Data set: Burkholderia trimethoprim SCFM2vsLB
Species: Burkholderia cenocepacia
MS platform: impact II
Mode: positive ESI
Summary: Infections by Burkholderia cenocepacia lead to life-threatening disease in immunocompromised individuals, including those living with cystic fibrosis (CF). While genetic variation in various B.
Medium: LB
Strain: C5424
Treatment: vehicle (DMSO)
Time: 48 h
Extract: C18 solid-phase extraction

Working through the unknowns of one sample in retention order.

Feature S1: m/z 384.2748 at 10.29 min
81.070 7 C6H9+
90.054 24 C3H8NO2+
115.086 5
121.101 15 C9H13+
135.116 9 C10H15+
366.264 100 C21H36NO4+ loss of H2O
Call: Likely formula C21H37NO5 ([M+H]+, ion C21H38NO5+). This scan alone may not settle the call.

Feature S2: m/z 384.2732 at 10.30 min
72.044 5 C3H6NO+
81.069 9 C6H9+
90.055 28 C3H8NO2+
93.069 10 C7H9+
95.085 9 C7H11+
107.085 7 C8H11+
121.101 22 C9H13+
135.116 14 C10H15+
147.116 8 C11H15+
149.132 4
277.216 17 C18H29O2+
348.253 15 C21H34NO3+ loss of 2 H2O
366.264 100 C21H36NO4+ loss of H2O
384.275 12 C21H38NO5+ (precursor)
Call: Likely formula C21H37NO5 ([M+H]+, ion C21H38NO5+).

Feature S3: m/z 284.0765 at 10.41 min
132.101 9 C6H14NO2+
164.015 4 C8H6NOS+
194.025 6 C9H8NO2S+ loss of C4H10S
225.999 7 C9H8NO2S2+ loss of C4H10
236.074 47 C12H14NO2S+ loss of CH4S
241.023 15
284.077 100 C13H18NO2S2+ (precursor)
Call: Likely formula C13H17NO2S2 ([M+H]+, ion C13H18NO2S2+).

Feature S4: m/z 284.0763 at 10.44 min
86.096 4 C5H12N+
164.016 8 C8H6NOS+
194.026 8 C9H8NO2S+ loss of C4H10S
225.999 8 C9H8NO2S2+ loss of C4H10
236.073 77 C12H14NO2S+ loss of CH4S
241.022 22
284.077 100 C13H18NO2S2+ (precursor)
Call: Likely formula C13H17NO2S2 ([M+H]+, ion C13H18NO2S2+).

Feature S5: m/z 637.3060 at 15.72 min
83.049 5 C5H7O+
147.117 20 C11H15+
163.015 4
189.164 4 C14H21+
239.047 10
260.993 3
337.024 69
393.087 51 C15H23O8P2+
469.119 8 C21H27O8P2+
525.180 19 C25H35O8P2+
581.244 27 C29H43O8P2+ loss of C4H8
637.306 100 C33H51O8P2+ (precursor)
Call: Likely formula C33H50O8P2 ([M+H]+, ion C33H51O8P2+).
Structure candidates for C33H50O8P2 [M+H]+, most likely first: CC(C)(C)c1ccc(OP2(=O)OCC3(CO2)COP(=O)(Oc2ccc(C(C)(C)C)cc2C(C)(C)C)OC3)c(C(C)(C)C)c1 (0.48) | none of these (0.52)

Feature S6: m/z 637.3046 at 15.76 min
83.049 5 C5H7O+
147.117 21 C11H15+
163.016 3
189.165 4 C14H21+
239.047 10
260.993 3
337.024 71
393.087 50 C15H23O8P2+
469.120 9 C21H27O8P2+
525.182 21 C25H35O8P2+
581.244 27 C29H43O8P2+ loss of C4H8
637.306 100 C33H51O8P2+ (precursor)
Call: [M+H]+ of C33H50O8P2; best candidate, uncertain: CC(C)(C)c1ccc(OP2(=O)OCC3(CO2)COP(=O)(Oc2ccc(C(C)(C)C)cc2C(C)(C)C)OC3)c(C(C)(C)C)c1.
Structure candidates for C33H50O8P2 [M+H]+, most likely first: CC(C)(C)c1ccc(OP2(=O)OCC3(CO2)COP(=O)(Oc2ccc(C(C)(C)C)cc2C(C)(C)C)OC3)c(C(C)(C)C)c1 (0.64) | none of these (0.36)

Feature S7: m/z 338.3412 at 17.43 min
83.085 3
88.076 10 C4H10NO+
102.091 8 C5H12NO+
256.264 100 C16H34NO+ loss of C6H10
338.342 90 C22H44NO+ (precursor)
Call: Likely N-cyclohexylhexadecanamide, CCCCCCCCCCCCCCCC(=O)NC1CCCCC1 or a close isomer (C22H43NO, [M+H]+).
Structure candidates for C22H43NO [M+H]+, most likely first: N-cyclohexylhexadecanamide, CCCCCCCCCCCCCCCC(=O)NC1CCCCC1 (0.74) | none of these (0.26)

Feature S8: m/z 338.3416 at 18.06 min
83.085 18 C6H11+
95.085 11 C7H11+
97.101 10 C7H13+
109.101 8 C8H13+
114.092 7 C6H12NO+
135.117 4 C10H15+
321.315 14 C22H41O+ loss of NH3
338.342 100 C22H44NO+ (precursor)
Call: Tentatively the lipid FA 22:1 amide (C22H43NO, [M+H]+).
